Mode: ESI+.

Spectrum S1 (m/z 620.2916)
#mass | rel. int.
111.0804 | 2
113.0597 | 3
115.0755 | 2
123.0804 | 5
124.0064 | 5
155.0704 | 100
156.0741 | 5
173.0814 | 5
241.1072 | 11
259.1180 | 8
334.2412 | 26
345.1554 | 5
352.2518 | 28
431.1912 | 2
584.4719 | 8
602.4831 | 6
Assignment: Ion formula probably C28H46NO14+. Retention 7.1 min.
Ranked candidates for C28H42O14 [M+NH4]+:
- 14% CCC1OC(=O)C(CC)OC(=O)C(CC)OC(=O)C(CC)OC(=O)C(CC)OC(=O)C(CC)OC(=O)C(CC)OC1=O
- 86% not listed

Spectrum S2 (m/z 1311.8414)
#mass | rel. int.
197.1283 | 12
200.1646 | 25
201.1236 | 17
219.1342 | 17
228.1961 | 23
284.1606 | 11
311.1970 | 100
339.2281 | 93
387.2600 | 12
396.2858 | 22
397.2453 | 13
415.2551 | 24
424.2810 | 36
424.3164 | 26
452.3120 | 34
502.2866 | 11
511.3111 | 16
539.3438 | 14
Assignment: No annotation. Retention 7.7 min.

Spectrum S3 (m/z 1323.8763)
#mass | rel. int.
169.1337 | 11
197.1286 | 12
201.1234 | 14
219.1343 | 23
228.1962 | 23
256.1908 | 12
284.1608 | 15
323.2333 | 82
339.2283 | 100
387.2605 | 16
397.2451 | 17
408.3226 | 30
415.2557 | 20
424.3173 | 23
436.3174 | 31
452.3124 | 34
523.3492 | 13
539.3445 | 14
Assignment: Small ions: 169.1337 C9H17N2O+. Retention 8.4 min.

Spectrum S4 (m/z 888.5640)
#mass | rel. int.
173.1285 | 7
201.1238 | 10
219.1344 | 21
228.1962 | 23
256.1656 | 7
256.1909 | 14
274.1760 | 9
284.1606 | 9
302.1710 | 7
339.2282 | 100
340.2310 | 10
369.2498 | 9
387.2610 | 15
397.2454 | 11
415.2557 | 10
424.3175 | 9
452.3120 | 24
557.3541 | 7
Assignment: Small ions: 173.1285 C8H17N2O2+. Retention 7.5 min.

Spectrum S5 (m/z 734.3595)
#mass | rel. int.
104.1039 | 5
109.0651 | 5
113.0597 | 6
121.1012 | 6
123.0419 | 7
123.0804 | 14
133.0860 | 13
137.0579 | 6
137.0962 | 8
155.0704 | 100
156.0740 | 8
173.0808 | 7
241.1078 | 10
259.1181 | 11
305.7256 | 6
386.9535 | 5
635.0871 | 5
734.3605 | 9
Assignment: Ion formula probably C34H56NO16+. Retention 7.4 min.
Ranked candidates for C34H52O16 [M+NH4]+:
- 14% O=C(O)C1CCCCC1C(=O)OCC(COCC(CO)(CO)CO)(COC(=O)C1CCCCC1C(=O)O)COC(=O)C1CCCCC1C(=O)O
- 4% COCCOC(=O)CCC(CCCC(=O)OC(COC)COCCOCC(COC)OC)C(=O)OCCOC(=O)c1ccccc1C(=O)OC
- 82% not listed

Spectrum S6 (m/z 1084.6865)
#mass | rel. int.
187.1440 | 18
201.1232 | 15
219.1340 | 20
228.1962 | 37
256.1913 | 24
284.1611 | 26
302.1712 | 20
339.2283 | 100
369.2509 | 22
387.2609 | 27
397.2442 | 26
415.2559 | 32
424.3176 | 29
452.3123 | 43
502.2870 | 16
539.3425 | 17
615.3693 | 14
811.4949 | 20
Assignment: Unknown. Retention 8.0 min.

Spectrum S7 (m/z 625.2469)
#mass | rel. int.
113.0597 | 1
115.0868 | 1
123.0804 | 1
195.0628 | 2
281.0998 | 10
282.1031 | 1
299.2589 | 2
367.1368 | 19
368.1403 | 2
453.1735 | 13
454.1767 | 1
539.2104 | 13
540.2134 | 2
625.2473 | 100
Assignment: [M+Na]+ of C28H42O14; best candidate, uncertain: CC1CC(=O)OC(C)CC(=O)OC(C)CC(=O)OC(C)CC(=O)OC(C)CC(=O)OC(C)CC(=O)OC(C)CC(=O)O1. Likely class: Carboxylic acids and derivatives. Retention 7.1 min.
Ranked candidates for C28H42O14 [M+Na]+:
- 57% CC1CC(=O)OC(C)CC(=O)OC(C)CC(=O)OC(C)CC(=O)OC(C)CC(=O)OC(C)CC(=O)OC(C)CC(=O)O1
- 6% CCC1OC(=O)C(CC)OC(=O)C(CC)OC(=O)C(CC)OC(=O)C(CC)OC(=O)C(CC)OC(=O)C(CC)OC1=O
- 37% not listed

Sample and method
Source: Collimonas sp. OK412
Acquired on: Q Exactive
Extract: methanol-water (1:1)
Strain: Collimonas sp. OK412
Method: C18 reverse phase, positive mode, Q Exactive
Medium: R2A
Material: culture supernatant
Project: Populus trees 153 microbial isolates
MassIVE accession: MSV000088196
